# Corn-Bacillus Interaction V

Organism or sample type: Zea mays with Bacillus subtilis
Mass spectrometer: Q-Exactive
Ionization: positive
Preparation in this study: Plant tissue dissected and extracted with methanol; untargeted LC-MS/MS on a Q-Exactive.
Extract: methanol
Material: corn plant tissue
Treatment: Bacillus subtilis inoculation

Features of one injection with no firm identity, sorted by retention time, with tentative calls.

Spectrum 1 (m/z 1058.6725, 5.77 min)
320.230  0.136; 365.260  0.060 = C24H33N2O+; 391.270  0.229; 463.262  0.067;
481.262  0.126; 594.361  0.087; 707.443  0.057; 814.510  0.059;
832.529  0.052; 1058.672  1.000 = precursor
Call: Tentatively CC(C)CCCCCCCCCCC1OC(=O)C(CC(C)C)NC(=O)C(CC(C)C)NC(=O)C(CC(=O)O)NC(=O)C(C(C)C)NC(=O)C(CC(C)C)NC(=O)C(CC(C)C)NC(=O)C(CCC(=O)O)NC1=O or a related isomer (C53H93N7O13, [M+Na]+). Class: Peptidomimetics. Estimated probability 0.51.
Structure candidates for C53H93N7O13 [M+Na]+, most likely first: CC(C)CCCCCCCCCCC1OC(=O)C(CC(C)C)NC(=O)C(CC(C)C)NC(=O)C(CC(=O)O)NC(=O)C(C(C)C)NC(=O)C(CC(C)C)NC(=O)C(CC(C)C)NC(=O)C(CCC(=O)O)NC1=O, p=0.19 | CCC(C)CCCCCCCCC1CC(=O)NC(CCC(=O)O)C(=O)NC(CC(C)C)C(=O)NC(CC(C)C)C(=O)NC(C(C)C)C(=O)NC(CC(=O)O)C(=O)NC(CC(C)C)C(=O)NC(C(C)CC)C(=O)O1, p=0.04 | CCCCCCCCCCCCC1CC(=O)NC(CCC(=O)O)C(=O)NC(CC(C)C)C(=O)NC(CC(C)C)C(=O)NC(C(C)C)C(=O)NC(CC(=O)O)C(=O)NC(CC(C)C)C(=O)NC(CC(C)C)C(=O)O1, p=0.04 | something else, p=0.73

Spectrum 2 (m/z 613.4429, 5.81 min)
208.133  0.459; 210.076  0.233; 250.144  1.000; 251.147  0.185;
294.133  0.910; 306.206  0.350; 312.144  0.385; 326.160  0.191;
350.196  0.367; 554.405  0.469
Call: Ranked ion formulas (unconfirmed): C33H61N2O8+ (86% of fragment height).

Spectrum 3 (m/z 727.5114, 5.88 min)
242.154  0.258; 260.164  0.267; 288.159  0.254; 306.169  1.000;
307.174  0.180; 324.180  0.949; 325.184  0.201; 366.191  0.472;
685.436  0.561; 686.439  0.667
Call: Tentative composition C40H73NO8P+. What was isolated is the M+1 isotope of that ion. Estimated probability 0.69.

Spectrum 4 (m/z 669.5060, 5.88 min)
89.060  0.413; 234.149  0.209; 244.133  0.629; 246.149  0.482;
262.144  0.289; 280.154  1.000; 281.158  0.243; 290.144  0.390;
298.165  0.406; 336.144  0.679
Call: Low-mass fragments fit 89.060 C4H9O2+.

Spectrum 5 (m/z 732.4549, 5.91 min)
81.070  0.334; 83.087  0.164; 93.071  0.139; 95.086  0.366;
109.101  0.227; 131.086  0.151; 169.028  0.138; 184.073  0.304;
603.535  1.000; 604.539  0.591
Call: Low-mass fragments fit 131.086 C10H11+, 109.101 C8H13+, 95.086 C7H11+, 81.070 C6H9+.

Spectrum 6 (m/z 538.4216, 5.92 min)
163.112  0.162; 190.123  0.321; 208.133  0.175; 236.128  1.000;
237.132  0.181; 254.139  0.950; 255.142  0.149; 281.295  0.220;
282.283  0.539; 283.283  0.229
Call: Low-mass fragments fit 163.112 C11H15O+.

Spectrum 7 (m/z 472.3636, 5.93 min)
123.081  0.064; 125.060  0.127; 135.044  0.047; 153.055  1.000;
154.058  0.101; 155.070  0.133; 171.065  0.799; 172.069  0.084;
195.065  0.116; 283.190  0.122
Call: Low-mass fragments fit 155.070 C8H11O3+, 153.055 C8H9O3+, 125.060 C7H9O2+, 123.081 C8H11O+.

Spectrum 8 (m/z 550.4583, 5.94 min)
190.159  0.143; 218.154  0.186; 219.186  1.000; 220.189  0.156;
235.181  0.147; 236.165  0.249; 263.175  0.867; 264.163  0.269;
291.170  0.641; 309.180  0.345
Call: Ranked ion formulas (unconfirmed): C32H60N3O4+ (82% of fragment height).

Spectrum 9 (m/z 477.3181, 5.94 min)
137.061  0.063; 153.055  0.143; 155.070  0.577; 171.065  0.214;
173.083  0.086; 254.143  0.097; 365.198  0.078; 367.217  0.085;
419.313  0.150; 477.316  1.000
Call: Low-mass fragments fit 155.070 C8H11O3+, 153.055 C8H9O3+.

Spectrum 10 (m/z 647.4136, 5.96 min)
217.123  0.082 = C14H17O2+; 235.133  0.274 = C14H19O3+; 236.140  0.046 = C14H20O3+•; 263.127  0.175 = C15H19O4+;
281.138  0.298 = C15H21O5+; 282.141  0.069; 475.267  0.061 = C25H40NaO7+; 587.390  0.085 = C33H56NaO7+ loss of C2H4O2;
588.408  0.041; 647.414  1.000 = precursor
Call: Tentative composition C35H60NaO9+. Estimated probability 0.76.

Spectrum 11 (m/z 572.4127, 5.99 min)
149.060  0.450 = C9H9O2+; 151.076  0.360 = C9H11O2+; 169.050  0.435 = C8H9O4+; 195.065  0.606 = C10H11O4+;
197.081  0.351 = C10H13O4+; 221.045  0.716 = C11H9O5+; 223.061  0.336 = C11H11O5+; 239.055  0.555 = C11H11O6+;
241.071  1.000 = C11H13O6+; 297.133  0.425 = C15H21O6+
Call: Tentative composition C31H58NO8+. Estimated probability 0.63.

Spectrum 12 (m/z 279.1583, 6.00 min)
149.023  1.000 = C8H5O3+; 150.027  0.103; 167.035  0.065 = C8H7O4+; 219.060  0.035
Call: Tentative composition C16H23O4+. Class: Benzene and substituted derivatives. Estimated probability 0.54.
Structure candidates for C16H22O4 [M+H]+, most likely first: Dibutyl phthalate, CCCCOC(=O)c1ccccc1C(=O)OCCCC, p=0.11 | something else, p=0.89

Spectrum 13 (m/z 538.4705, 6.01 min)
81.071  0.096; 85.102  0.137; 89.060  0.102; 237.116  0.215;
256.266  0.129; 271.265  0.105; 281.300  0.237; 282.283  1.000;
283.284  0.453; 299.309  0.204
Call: Low-mass fragments fit 89.060 C4H9O2+, 85.102 C6H13+.

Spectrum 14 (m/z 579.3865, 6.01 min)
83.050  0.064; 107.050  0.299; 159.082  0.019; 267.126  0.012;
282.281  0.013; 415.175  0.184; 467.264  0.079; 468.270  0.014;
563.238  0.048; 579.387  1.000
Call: Ion formula C31H56NaO8+; adduct and structure open. Another ion of the same compound would help confirm this.

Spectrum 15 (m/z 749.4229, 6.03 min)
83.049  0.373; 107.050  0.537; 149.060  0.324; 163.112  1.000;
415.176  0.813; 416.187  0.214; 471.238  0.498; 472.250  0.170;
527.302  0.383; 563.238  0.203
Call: Low-mass fragments fit 163.112 C11H15O+, 83.049 C5H7O+.

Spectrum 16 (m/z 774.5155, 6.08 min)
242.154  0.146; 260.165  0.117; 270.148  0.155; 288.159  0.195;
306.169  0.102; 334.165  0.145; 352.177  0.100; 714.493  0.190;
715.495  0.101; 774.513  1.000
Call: Losses from the precursor: C2H4O2 to 714.493.

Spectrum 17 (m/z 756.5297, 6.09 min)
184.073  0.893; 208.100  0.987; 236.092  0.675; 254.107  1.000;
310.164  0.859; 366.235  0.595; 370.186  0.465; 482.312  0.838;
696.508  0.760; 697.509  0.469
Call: Losses from the precursor: C2H4O2 to 696.508.

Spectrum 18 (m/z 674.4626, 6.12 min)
208.133  0.292 = C12H18NO2+; 221.084  0.081 = C15H11NO+•; 237.110  0.300 = C11H18NaO4+; 239.092  0.164 = C12H15O5+;
250.144  0.412 = C14H20NO3+; 251.150  0.099 = C11H23O6+; 257.106  0.092 = C15H15NO3+•; 293.173  0.243 = C15H26NaO4+;
294.137  0.123; 674.462  1.000 = precursor
Call: Tentative composition C37H65NNaO8+. Another ion of the same compound would help confirm this. Estimated probability 0.71.

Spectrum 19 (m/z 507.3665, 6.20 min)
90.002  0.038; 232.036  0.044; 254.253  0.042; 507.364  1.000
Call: Ion formula C28H52NaO6+; adduct and structure open. Another ion of the same compound would help confirm this.

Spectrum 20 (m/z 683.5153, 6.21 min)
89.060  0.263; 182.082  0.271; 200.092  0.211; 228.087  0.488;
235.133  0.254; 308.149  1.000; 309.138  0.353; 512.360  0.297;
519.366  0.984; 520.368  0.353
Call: Low-mass fragments fit 89.060 C4H9O2+.

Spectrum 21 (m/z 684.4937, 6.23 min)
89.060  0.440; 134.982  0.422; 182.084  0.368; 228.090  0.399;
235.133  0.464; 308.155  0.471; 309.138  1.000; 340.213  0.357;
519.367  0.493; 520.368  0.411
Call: Low-mass fragments fit 89.060 C4H9O2+.

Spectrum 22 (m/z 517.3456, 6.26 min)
181.952  0.080; 251.046  0.534 = C12H12O4P+; 262.255  0.140; 271.194  0.070;
307.109  0.523 = C16H20O4P+; 308.116  0.070; 363.172  1.000 = C20H28O4P+; 364.182  0.181;
407.241  0.699; 419.244  0.247
Call: Ion C31H50O4P+, likely [M+H]+ of C31H49O4P; structure open. Class: Organic phosphoric acids and derivatives. A better scan would help confirm this. Estimated probability 0.88.
Structure candidates for C31H49O4P [M+H]+, most likely first: CC(C)OP(=O)(Oc1ccc(C(C)(C)C)cc1C(C)(C)C)Oc1ccc(C(C)(C)C)cc1C(C)(C)C (in silico), p=0.13 | CCCOP(=O)(Oc1ccc(C(C)(C)C)cc1C(C)(C)C)Oc1ccc(C(C)(C)C)cc1C(C)(C)C (in silico), p=0.06 | something else, p=0.81

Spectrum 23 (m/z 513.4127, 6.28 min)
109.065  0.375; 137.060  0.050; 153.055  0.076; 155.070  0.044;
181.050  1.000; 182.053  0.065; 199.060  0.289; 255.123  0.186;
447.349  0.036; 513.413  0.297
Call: Ion formula C28H58NaO6+; adduct and structure open. Another ion of the same compound would help confirm this.

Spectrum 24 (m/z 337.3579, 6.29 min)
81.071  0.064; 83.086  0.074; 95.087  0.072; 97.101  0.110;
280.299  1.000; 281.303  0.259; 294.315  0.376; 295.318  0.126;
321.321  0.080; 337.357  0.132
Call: Ranked ion formulas (unconfirmed): C22H45N2+ (33% of fragment height). Low-mass fragments fit 97.101 C7H13+.

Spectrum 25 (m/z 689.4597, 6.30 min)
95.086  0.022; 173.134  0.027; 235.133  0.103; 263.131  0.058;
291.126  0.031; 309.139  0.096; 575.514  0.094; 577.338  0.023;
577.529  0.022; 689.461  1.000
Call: No confident match or formula.

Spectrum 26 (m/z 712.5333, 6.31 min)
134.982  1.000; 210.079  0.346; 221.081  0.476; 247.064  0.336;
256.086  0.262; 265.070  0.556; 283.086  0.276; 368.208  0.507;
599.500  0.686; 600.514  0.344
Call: Unassigned.

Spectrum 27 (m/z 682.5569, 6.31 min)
81.070  0.106 = C6H9+; 95.086  0.094 = C7H11+; 109.101  0.089 = C8H13+; 150.055  1.000 = C8H8NO2+;
190.087  0.087 = C11H12NO2+; 210.076  0.110; 309.133  0.286; 382.223  0.172;
494.348  0.108; 624.487  0.166
Call: Tentative composition C47H72NO2+. Estimated probability 0.58.
Structure candidates for C47H71NO2 [M+H]+, most likely first: CC(C)=CCCC(C)=CCCC(C)=CCCC(C)=CCCC(C)=CCCC(C)=CCCC(C)=CCCC(C)=CCc1cc(C(=O)O)ccc1N, p=0.21 | something else, p=0.79

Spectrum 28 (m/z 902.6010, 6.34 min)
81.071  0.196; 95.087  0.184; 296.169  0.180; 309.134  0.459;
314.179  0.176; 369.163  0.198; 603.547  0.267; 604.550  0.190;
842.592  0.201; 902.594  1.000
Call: Unknown.

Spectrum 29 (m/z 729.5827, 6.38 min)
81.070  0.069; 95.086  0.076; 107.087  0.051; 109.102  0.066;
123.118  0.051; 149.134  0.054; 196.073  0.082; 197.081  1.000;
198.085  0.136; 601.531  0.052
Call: Low-mass fragments fit 95.086 C7H11+, 81.070 C6H9+.

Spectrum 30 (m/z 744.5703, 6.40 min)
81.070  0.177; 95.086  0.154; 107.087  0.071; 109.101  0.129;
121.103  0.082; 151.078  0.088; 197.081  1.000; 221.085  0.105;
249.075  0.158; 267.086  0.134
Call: Low-mass fragments fit 109.101 C8H13+, 95.086 C7H11+, 81.070 C6H9+.

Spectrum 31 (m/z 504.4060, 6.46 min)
129.989  0.069; 143.086  1.000 = C11H11+; 144.091  0.150; 171.117  0.131 = C13H15+;
189.091  0.474 = C12H13O2+; 199.115  0.120; 227.107  0.198 = C15H15O2+; 245.122  0.095;
301.216  0.277 = C20H29O2+; 329.253  0.092
Call: Tentative composition C31H54NO4+. Estimated probability 0.77.

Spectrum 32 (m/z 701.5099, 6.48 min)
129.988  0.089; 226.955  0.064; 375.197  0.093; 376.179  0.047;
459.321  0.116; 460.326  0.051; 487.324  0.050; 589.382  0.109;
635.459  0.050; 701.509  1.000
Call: Unknown.

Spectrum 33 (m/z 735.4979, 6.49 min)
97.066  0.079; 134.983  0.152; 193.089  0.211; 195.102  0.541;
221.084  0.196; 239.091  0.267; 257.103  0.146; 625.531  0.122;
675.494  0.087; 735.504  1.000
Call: No confident match or formula.

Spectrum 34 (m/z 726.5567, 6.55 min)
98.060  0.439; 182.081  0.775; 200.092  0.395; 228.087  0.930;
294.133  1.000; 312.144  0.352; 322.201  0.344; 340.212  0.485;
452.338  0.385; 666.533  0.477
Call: Losses from the precursor: C2H4O2 to 666.533. Low-mass fragments fit 98.060 C5H8NO+.
